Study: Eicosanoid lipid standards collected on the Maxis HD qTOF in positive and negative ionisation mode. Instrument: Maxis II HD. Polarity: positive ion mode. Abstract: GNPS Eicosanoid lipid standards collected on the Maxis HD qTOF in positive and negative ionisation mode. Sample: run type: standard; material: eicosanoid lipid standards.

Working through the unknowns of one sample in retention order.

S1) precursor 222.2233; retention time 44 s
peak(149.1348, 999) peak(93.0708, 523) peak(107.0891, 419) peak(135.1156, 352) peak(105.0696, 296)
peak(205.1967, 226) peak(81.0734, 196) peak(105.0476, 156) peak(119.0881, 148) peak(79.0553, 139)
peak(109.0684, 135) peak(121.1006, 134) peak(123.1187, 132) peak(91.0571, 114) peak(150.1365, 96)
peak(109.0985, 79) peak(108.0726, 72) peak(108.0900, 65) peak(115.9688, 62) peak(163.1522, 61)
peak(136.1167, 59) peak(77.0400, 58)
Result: Composition C15H28N+; not identified further. A better scan would help confirm this.
Annotated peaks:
77.0400: C6H5+
79.0553: C6H7+
93.0708: C7H9+
105.0696: C8H9+
121.1006: C9H13+
123.1187: C9H15+
149.1348: C11H17+
205.1967: C15H25+

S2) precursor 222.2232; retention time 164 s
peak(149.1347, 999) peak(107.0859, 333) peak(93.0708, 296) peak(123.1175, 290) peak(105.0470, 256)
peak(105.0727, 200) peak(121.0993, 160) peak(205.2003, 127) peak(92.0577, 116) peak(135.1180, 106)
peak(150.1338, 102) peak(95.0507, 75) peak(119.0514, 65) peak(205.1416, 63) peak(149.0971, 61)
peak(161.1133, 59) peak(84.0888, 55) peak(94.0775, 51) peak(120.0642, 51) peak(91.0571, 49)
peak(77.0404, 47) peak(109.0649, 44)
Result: Composition C15H28N+; not identified further. A better scan would help confirm this.
Annotated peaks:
77.0404: C6H5+
93.0708: C7H9+
107.0859: C8H11+
123.1175: C9H15+
135.1180: C10H15+
149.1347: C11H17+

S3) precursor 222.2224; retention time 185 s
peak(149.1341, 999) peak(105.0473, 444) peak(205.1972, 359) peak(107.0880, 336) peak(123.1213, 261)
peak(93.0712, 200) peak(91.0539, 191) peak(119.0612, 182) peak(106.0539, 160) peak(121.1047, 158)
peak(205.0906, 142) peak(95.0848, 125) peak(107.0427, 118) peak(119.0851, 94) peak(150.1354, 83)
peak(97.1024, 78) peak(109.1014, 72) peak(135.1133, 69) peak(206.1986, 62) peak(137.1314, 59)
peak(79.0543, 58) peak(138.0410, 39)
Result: Composition C15H28N+; not identified further. A better scan would help confirm this.
Annotated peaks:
79.0543: C6H7+
91.0539: C7H7+
93.0712: C7H9+
95.0848: C7H11+
97.1024: C7H13+
109.1014: C8H13+
119.0851: C9H11+
149.1341: C11H17+
205.1972: C15H25+

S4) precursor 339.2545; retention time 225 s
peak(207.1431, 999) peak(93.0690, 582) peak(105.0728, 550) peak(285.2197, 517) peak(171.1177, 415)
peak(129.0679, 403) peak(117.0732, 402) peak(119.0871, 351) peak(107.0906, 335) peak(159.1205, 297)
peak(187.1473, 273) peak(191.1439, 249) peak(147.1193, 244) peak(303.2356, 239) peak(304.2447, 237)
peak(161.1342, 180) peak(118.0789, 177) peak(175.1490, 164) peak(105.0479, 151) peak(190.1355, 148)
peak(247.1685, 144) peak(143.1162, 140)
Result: Composition C20H35O4+; not identified further. Much of the strong signal is not assigned to this ion.

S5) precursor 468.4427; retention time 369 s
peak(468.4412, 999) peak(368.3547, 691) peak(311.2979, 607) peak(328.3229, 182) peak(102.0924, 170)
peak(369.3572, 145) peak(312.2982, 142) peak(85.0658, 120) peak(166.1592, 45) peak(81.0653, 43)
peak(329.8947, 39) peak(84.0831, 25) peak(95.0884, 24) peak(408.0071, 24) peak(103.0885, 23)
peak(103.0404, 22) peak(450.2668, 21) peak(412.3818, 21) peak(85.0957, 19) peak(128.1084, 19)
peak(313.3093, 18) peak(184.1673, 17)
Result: [M+H]+ of C29H57NO3; a weak lead is CCCCCCCCCCCCCCCCCC(=O)OCCN1C(C)(C)CC(O)CC1(C)C or something close to it. Class: Fatty Acyls.
Ranked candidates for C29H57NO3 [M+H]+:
CCCCCCCCCCCCCCCCCC(=O)OCCN1C(C)(C)CC(O)CC1(C)C, p=61%
none of these, p=39%
Annotated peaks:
85.0658: C5H9O+
102.0924: C5H12NO+
166.1592: C11H20N+
311.2979: C20H39O2+
328.3229: C20H42NO2+
368.3547: C23H46NO2+
468.4412: precursor

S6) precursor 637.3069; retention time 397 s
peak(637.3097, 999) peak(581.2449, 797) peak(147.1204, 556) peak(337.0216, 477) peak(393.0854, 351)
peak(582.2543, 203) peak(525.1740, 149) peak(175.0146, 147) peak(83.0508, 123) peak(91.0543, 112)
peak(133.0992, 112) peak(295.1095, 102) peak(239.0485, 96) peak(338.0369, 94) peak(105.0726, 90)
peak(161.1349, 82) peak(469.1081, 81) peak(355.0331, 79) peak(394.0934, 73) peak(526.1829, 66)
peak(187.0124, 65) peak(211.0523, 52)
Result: Best ion formula, uncertain: C23H46N6NaO13+.
Annotated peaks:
83.0508: C5H7O+
91.0543: C7H7+
161.1349: C12H17+
355.0331: C6H12N4NaO12+
581.2449: C19H38N6NaO13+
637.3097: precursor

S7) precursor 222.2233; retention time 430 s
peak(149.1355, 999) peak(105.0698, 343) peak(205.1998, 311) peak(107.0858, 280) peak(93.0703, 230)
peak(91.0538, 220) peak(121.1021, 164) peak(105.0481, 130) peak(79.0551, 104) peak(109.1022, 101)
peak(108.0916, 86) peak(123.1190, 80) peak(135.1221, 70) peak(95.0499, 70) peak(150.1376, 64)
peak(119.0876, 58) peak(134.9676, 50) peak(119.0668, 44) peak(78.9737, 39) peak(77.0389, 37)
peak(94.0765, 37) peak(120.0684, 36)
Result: Composition C15H28N+; not identified further.
Annotated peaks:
79.0551: C6H7+
91.0538: C7H7+
93.0703: C7H9+
105.0698: C8H9+
107.0858: C8H11+
109.1022: C8H13+
119.0876: C9H11+
121.1021: C9H13+
123.1190: C9H15+

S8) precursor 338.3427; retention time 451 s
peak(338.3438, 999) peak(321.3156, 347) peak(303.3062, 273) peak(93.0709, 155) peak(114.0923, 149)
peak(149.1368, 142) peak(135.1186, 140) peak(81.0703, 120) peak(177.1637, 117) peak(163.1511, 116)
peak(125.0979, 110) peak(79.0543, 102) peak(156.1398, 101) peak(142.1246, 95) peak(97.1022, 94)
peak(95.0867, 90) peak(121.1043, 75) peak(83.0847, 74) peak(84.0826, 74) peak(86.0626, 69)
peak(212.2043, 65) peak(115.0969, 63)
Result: Tentatively the lipid FA 22:1 amide (C22H43NO, [M+H]+).
Annotated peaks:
79.0543: C6H7+
81.0703: C6H9+
83.0847: C6H11+
84.0826: C5H10N+
93.0709: C7H9+
95.0867: C7H11+
97.1022: C7H13+
114.0923: C6H12NO+
125.0979: C8H13O+
135.1186: C10H15+
142.1246: C8H16NO+
156.1398: C9H18NO+
177.1637: C13H21+
212.2043: C13H26NO+
303.3062: C22H39+
321.3156: C22H41O+
338.3438: precursor

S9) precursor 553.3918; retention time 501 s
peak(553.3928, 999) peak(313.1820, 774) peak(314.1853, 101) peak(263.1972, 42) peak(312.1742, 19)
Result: Likely formula C30H58O5S ([M+Na]+, ion C30H58NaO5S+).
Ranked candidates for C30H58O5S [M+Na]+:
Didodecyl 3,3'-sulphinylbispropionate, CCCCCCCCCCCCOC(=O)CC[S+]([O-])CCC(=O)OCCCCCCCCCCCC, p=37%
none of these, p=63%
Annotated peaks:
263.1972: C15H28NaO2+
553.3928: precursor

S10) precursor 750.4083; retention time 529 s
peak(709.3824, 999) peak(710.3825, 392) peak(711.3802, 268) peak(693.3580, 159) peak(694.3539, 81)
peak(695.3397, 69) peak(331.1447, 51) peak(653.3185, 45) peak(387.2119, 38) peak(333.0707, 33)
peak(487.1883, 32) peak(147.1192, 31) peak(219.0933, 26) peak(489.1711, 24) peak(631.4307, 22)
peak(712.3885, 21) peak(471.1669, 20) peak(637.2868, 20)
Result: Tentative formulas, best first: C39H60NO13+ 0.21.

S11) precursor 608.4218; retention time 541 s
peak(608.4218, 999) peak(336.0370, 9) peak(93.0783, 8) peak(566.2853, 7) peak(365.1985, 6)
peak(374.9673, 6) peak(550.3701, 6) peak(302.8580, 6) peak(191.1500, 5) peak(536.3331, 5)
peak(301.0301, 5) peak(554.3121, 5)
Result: Best ion formula, uncertain: C36H60NNaO3P+. This ion alone may not settle the call.

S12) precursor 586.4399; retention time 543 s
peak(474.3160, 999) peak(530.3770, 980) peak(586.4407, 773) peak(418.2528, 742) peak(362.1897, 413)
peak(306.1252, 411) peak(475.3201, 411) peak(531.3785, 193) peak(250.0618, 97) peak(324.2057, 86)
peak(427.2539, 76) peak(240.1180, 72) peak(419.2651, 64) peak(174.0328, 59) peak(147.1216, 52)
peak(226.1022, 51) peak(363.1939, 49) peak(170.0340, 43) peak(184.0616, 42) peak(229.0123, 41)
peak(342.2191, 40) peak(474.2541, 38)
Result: Likely formula C36H60NO3P ([M+H]+, ion C36H61NO3P+). Class: Benzene and substituted derivatives.
Ranked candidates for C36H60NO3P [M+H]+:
CCCCN(CCCC)P(=O)(Oc1ccc(C(C)(C)C)cc1C(C)(C)C)Oc1ccc(C(C)(C)C)cc1C(C)(C)C (in silico), p=11%
CC(C)(C)c1cc(C(C)(C)C)c(OP(N)(=O)Oc2c(C(C)(C)C)cc(C(C)(C)C)cc2C(C)(C)C)c(C(C)(C)C)c1 (in silico), p=3%
none of these, p=86%
Annotated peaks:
174.0328: C6H9NO3P+
250.0618: C12H13NO3P+
306.1252: C16H21NO3P+
342.2191: C18H33NO3P+
362.1897: C20H29NO3P+
418.2528: C24H37NO3P+
474.3160: C28H45NO3P+
530.3770: C32H53NO3P+
586.4407: precursor

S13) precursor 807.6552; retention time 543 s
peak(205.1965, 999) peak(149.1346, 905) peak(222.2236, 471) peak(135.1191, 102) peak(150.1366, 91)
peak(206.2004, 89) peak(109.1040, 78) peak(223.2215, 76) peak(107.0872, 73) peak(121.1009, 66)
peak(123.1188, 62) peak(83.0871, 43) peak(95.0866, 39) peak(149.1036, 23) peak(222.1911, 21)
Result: Low-mass fragments fit 149.1346 C11H17+, 135.1191 C10H15+, 123.1188 C9H15+, 107.0872 C8H11+.

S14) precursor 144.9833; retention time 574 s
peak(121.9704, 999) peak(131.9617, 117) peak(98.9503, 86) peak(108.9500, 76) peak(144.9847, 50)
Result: Likely chromium adduct ion: CrC2H7NO3+. A better scan would help confirm this.

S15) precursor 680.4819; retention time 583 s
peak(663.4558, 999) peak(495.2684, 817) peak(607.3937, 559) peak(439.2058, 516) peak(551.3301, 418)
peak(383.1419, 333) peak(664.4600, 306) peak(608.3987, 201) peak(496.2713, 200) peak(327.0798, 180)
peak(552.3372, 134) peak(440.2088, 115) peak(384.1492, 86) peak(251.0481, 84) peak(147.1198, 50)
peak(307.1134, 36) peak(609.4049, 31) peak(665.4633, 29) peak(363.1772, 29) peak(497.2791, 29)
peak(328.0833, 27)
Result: Likely Tris(2,4-di-tert-butylphenyl)phosphate, CC(C)(C)c1ccc(OP(=O)(Oc2ccc(C(C)(C)C)cc2C(C)(C)C)Oc2ccc(C(C)(C)C)cc2C(C)(C)C)c(C(C)(C)C)c1 (C42H63O4P, [M+NH4]+). Class: Organic phosphoric acids and derivatives.
Ranked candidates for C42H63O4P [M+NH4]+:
Tris(2,4-di-tert-butylphenyl)phosphate, CC(C)(C)c1ccc(OP(=O)(Oc2ccc(C(C)(C)C)cc2C(C)(C)C)Oc2ccc(C(C)(C)C)cc2C(C)(C)C)c(C(C)(C)C)c1, p=85%
none of these, p=15%
Annotated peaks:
383.1419: C22H24O4P+
439.2058: C26H32O4P+
495.2684: C30H40O4P+
551.3301: C34H48O4P+
607.3937: C38H56O4P+
663.4558: C42H64O4P+

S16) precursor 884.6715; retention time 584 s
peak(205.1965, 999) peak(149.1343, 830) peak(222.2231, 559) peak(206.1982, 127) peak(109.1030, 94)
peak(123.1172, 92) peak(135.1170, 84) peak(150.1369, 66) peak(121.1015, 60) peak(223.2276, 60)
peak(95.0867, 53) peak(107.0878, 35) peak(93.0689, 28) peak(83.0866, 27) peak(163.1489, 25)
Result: Low-mass fragments fit 149.1343 C11H17+, 109.1030 C8H13+, 95.0867 C7H11+.
